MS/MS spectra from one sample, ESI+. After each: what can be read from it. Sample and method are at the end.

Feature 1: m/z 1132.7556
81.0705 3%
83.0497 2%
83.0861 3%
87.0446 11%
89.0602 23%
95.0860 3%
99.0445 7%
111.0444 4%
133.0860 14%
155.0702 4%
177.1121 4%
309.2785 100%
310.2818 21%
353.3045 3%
Small ions: 133.0860 C6H13O3+, 99.0445 C5H7O2+, 89.0602 C4H9O2+, 87.0446 C4H7O2+. No confident formula. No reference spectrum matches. Retention time: 346 s.

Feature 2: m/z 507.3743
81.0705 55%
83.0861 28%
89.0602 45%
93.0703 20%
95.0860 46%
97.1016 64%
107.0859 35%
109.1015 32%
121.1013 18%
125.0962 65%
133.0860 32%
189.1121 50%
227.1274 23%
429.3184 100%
Small ions: 133.0860 C6H13O3+, 109.1015 C8H13+, 107.0859 C8H11+, 97.1016 C7H13+, 95.0860 C7H11+, 93.0703 C7H9+, 89.0602 C4H9O2+, 83.0861 C6H11+, 81.0705 C6H9+. No confident formula. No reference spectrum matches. Retention time: 327 s.

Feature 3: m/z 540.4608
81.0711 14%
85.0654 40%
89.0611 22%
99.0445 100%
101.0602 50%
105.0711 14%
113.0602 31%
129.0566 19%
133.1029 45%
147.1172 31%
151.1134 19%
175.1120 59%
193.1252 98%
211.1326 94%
Small ions: 147.1172 C11H15+, 113.0602 C6H9O2+, 101.0602 C5H9O2+, 99.0445 C5H7O2+, 85.0654 C5H9O+. No confident formula. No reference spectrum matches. Retention time: 402 s.

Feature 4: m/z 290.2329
81.0705 23% [C6H9+]
93.0703 70% [C7H9+]
95.0861 33% [C7H11+]
107.0859 50% [C8H11+]
109.1015 22% [C8H13+]
119.0873 20%
123.0822 20%
125.0964 18%
133.1012 16% [C10H13+]
135.0805 100% [C9H11O+]
149.0966 21% [C10H13O+]
153.0911 83% [C9H13O2+]
199.1329 56%
273.1893 33%
Ion formula probably C15H32NO4+. Another ion of the same compound would help confirm this. Retention time: 238 s.

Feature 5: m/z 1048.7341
81.0704 5% [C6H9+]
83.0861 4% [C6H11+]
87.0446 9% [C4H7O2+]
89.0602 40% [C4H9O2+]
95.0860 6% [C7H11+]
97.1017 4%
109.1015 4% [C8H13+]
121.1014 3%
133.0860 24% [C6H13O3+]
177.1122 7% [C8H17O4+]
271.1896 4% [C15H27O4+]
309.2785 100% [C20H37O2+]
310.2818 23%
353.3046 3%
Ion formula probably C52H106NO19+. Retention time: 349 s.
Chance of each structure for C52H102O19 [M+NH4]+: CCCCCCCCC=CCCCCCCCC(=O)OCCOCCOCCOCCOCCOCCOCCOCCOCCOCCOCCOCCOCCOCCOCCOCCOCCO (in silico): 19%; something else: 81%

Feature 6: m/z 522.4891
81.0714 3%
82.0665 4%
95.0868 4%
133.1030 3%
238.2529 23% [C16H32N+]
239.2561 5%
250.2285 5%
250.2528 100% [C17H32N+]
251.2563 21%
264.2680 7% [C18H34N+]
268.2634 9% [C17H34NO+]
492.4876 4%
504.4787 5% [C33H62NO2+ (loss of H2O)]
505.4915 3%
Tentatively the lipid Cer 33:2;O2 (C33H63NO3, [M+H]+). Retention time: 420 s.

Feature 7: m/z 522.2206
85.0289 54% [C4H5O2+]
86.0979 11%
97.0300 19%
99.0456 14%
103.0393 71% [C4H7O3+]
109.0298 15%
127.0406 100%
145.0515 59%
163.0601 42% [C6H11O5+]
181.0885 55% [C13H11N+•]
199.0967 37% [C10H15O4+]
209.0840 13% [C14H11NO+•]
265.1112 16% [C17H15NO2+•]
289.1073 22%
Ion formula C22H36NO13+; adduct and structure open. Retention time: 122 s.

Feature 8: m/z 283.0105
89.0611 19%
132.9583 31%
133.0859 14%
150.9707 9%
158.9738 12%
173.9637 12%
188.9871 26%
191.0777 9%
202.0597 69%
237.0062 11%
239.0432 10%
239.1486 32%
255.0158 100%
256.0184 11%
Losses from the precursor: CO to 255.0158, CH2O2 to 237.0062. No confident formula. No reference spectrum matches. Retention time: 52 s.

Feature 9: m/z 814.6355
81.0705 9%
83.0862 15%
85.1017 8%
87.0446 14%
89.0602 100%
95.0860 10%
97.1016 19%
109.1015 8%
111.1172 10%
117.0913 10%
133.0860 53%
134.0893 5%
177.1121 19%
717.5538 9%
Small ions: 133.0860 C6H13O3+, 117.0913 C6H13O2+, 111.1172 C8H15+, 109.1015 C8H13+, 97.1016 C7H13+, 95.0860 C7H11+, 89.0602 C4H9O2+, 87.0446 C4H7O2+, 85.1017 C6H13+, 83.0862 C6H11+, 81.0705 C6H9+. No confident formula. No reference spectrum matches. Retention time: 360 s.

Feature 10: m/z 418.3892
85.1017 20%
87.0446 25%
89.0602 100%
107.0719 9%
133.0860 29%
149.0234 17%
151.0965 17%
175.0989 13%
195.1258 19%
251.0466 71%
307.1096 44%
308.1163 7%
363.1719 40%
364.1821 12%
Ion formula C24H52NO4+; adduct and structure open. Another ion of the same compound would help confirm this. Retention time: 385 s.

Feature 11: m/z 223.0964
81.0705 3%
93.0703 2%
95.0860 4% [C7H11+]
99.0819 2%
107.0859 4% [C8H11+]
145.1011 2%
149.0233 100% [C8H5O3+ (loss of C4H10O)]
150.0267 11%
155.9746 2%
177.0546 24% [C10H9O3+ (loss of C2H6O)]
178.0578 3%
187.1480 5%
200.9723 2%
205.1587 4%
[M+H]+ of C12H14O4, probably Diethyl phthalate, CCOC(=O)c1ccccc1C(=O)OCC. Retention time: 290 s.
Chance of each structure for C12H14O4 [M+H]+: Diethyl phthalate, CCOC(=O)c1ccccc1C(=O)OCC: 82%; something else: 18%

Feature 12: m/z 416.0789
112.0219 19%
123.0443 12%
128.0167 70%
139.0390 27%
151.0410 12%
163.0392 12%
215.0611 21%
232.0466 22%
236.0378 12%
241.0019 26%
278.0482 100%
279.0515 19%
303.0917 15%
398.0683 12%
Losses from the precursor: H2O to 398.0683. Small ions: 123.0443 C7H7O2+. Ranked ion formulas (unconfirmed): C12H22N3O9S2+, score 0.45; C20H18NO7S+, score 0.26. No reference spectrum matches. Retention time: 105 s.

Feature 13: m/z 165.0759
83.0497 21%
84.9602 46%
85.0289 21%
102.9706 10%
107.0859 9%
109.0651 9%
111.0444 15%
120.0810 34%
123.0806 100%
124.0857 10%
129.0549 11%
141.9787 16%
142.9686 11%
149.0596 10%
Losses from the precursor: 2 H2O to 129.0549, 3 H2O to 111.0444. No confident formula. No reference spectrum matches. Retention time: 67 s.

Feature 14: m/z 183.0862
81.0340 20% [C5H5O+]
83.0497 100% [C5H7O+]
85.0289 76% [C4H5O2+ (loss of C2H10O4)]
87.0446 37% [C4H7O2+ (loss of C2H8O4)]
98.0604 23%
99.0444 47% [C5H7O2+ (loss of CH8O4)]
103.0393 23% [C4H7O3+ (loss of C2H8O3)]
111.0443 85% [C6H7O2+ (loss of H8O4)]
113.9639 82%
125.0598 20%
129.0547 84% [C6H9O3+ (loss of 3 H2O)]
131.9743 36%
147.0651 28% [C6H11O4+ (loss of 2 H2O)]
159.9690 20%
Likely Mannitol, OCC(O)C(O)C(O)C(O)CO or a close isomer (C6H14O6, [M+H]+). Class: Organooxygen compounds. Retention time: 51 s.
Chance of each structure for C6H14O6 [M+H]+: Mannitol, OCC(O)C(O)C(O)C(O)CO: 71%; something else: 29%

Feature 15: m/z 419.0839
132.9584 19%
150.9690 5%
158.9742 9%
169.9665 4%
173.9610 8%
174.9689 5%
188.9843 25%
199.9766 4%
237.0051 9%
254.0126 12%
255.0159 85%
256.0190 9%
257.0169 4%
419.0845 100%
Ranked ion formulas (unconfirmed): C12H20N4NaO9S+, score 0.24. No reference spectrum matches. Retention time: 34 s.

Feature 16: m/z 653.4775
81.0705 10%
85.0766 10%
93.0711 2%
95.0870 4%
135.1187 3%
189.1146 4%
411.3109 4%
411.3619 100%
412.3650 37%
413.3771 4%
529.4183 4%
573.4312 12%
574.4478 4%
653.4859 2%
Small ions: 85.0766 C4H9N2+, 81.0705 C6H9+. No confident formula. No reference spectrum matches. Retention time: 404 s.

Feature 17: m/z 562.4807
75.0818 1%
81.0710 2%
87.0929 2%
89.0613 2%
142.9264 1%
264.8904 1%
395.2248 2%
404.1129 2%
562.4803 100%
Ion formula C33H65NNaO4+; adduct and structure open. Another ion of the same compound would help confirm this. Retention time: 422 s.

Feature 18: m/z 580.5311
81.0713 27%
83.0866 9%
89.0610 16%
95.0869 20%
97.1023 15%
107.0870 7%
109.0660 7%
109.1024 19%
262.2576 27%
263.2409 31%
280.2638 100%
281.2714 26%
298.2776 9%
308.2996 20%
Likely the lipid Cer 36:2;O3 (C36H69NO4, [M+H]+). Retention time: 414 s.

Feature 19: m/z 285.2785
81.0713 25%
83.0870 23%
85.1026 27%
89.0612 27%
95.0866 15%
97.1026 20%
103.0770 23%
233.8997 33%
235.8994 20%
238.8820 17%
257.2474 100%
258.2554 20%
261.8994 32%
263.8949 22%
Ion formula C18H37O2+; adduct and structure open. Retention time: 381 s.

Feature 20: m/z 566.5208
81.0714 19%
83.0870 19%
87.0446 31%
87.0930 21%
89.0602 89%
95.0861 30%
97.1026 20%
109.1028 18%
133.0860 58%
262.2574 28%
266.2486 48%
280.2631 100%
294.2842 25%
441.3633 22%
Small ions: 133.0860 C6H13O3+, 95.0861 C7H11+, 89.0602 C4H9O2+, 87.0446 C4H7O2+. No confident formula. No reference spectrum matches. Retention time: 399 s.

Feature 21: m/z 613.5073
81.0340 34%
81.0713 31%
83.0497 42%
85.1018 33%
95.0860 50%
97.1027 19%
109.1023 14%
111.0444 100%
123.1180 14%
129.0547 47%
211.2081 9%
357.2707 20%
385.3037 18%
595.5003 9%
Small ions: 129.0547 C6H9O3+, 111.0444 C6H7O2+, 95.0860 C7H11+, 85.1018 C6H13+, 83.0497 C5H7O+, 81.0340 C5H5O+. No confident formula. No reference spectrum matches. Retention time: 421 s.

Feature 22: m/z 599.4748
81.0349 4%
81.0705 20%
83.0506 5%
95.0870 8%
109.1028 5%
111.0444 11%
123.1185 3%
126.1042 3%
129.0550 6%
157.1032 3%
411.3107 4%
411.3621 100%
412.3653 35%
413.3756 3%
Small ions: 129.0550 C6H9O3+, 111.0444 C6H7O2+, 81.0705 C6H9+. No confident formula. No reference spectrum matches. Retention time: 407 s.

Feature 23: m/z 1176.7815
81.0705 4% [C6H9+]
83.0497 2%
83.0861 3%
87.0446 10% [C4H7O2+]
89.0602 26% [C4H9O2+]
95.0860 4%
99.0445 8% [C5H7O2+]
111.0444 4%
133.0860 16% [C6H13O3+]
155.0701 4%
177.1120 4%
309.2786 100% [C20H37O2+]
310.2819 22%
353.3048 3%
Ion formula probably C56H115NNaO22+. Another ion of the same compound would help confirm this. Retention time: 346 s.

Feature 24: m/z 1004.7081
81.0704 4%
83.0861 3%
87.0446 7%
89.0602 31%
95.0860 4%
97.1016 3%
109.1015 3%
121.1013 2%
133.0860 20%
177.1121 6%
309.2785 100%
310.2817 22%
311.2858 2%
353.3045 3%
Small ions: 133.0860 C6H13O3+, 89.0602 C4H9O2+, 87.0446 C4H7O2+. No confident formula. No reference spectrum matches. Retention time: 348 s.

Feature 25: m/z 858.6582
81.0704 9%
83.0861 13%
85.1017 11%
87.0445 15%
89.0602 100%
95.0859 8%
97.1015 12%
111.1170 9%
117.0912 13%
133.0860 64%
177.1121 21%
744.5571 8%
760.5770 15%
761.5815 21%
Small ions: 133.0860 C6H13O3+, 117.0912 C6H13O2+, 111.1170 C8H15+, 97.1015 C7H13+, 95.0859 C7H11+, 89.0602 C4H9O2+, 87.0445 C4H7O2+, 85.1017 C6H13+, 83.0861 C6H11+, 81.0704 C6H9+. No confident formula. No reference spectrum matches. Retention time: 360 s.

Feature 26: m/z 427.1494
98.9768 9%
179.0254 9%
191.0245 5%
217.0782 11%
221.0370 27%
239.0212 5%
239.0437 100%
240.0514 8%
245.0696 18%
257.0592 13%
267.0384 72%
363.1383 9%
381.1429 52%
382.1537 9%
Likely iron adduct ion: FeC16H32N2O6Na+. Retention time: 60 s.

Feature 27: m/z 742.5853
81.0710 12%
85.0770 6%
89.0611 12%
94.0664 5%
95.0867 5%
250.2563 6%
262.2277 5%
262.2528 100% [C18H32N+]
263.2602 18%
280.2666 6%
544.5192 15%
545.5222 6%
562.5224 6% [C36H68NO3+]
617.4650 6% [C34H65O9+]
Ion C42H80NO9+, likely [M+H]+ of C42H79NO9; structure open. Retention time: 416 s.

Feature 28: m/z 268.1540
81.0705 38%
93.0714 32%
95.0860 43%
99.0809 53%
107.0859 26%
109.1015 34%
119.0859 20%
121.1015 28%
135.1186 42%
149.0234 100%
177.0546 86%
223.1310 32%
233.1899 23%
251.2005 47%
Ion C14H22NO4+, likely [M+NH4]+ of C14H18O4; structure open. Some main peaks are unassigned, so the spectrum may be mixed. Retention time: 265 s.

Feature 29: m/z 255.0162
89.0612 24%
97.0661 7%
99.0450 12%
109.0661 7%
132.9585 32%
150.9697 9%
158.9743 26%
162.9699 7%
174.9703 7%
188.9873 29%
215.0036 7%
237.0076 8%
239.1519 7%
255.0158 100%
No confident formula. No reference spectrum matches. Retention time: 36 s.

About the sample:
Listed for the study as a whole: Homo sapiens, environmental samples
MS platform: Orbitrap (Q-Exactive)
Study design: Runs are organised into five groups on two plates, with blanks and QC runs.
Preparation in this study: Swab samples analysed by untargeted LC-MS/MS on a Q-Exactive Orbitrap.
Material: swab
Repository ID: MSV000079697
